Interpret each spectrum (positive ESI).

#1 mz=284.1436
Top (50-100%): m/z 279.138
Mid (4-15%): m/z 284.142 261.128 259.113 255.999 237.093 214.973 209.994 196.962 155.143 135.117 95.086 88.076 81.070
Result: Small ions: 155.143 C10H19O+, 135.117 C10H15+, 88.076 C4H10NO+. Formula: undetermined. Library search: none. Retention 603 s.

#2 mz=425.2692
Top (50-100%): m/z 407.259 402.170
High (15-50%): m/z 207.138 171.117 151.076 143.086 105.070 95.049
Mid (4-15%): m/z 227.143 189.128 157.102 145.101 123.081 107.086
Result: Small ions: 151.076 C9H11O2+, 143.086 C11H11+, 95.049 C6H7O+. Formula: undetermined. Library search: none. Retention 603 s.

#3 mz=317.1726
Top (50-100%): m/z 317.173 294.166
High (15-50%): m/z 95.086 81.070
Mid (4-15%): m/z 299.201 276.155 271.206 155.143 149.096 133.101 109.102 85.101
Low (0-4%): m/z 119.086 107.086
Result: Small ions: 155.143 C10H19O+, 95.086 C7H11+, 81.070 C6H9+. Formula: undetermined. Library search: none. Retention 602 s.

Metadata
Source given for the study: Pseudonitzschia
MS platform: Q-Exactive
Extract: unfiltered
Setting: coastal seawater site
Material: coastal seawater dissolved organic matter
Data set: Pseudonitzschia Metabolomes
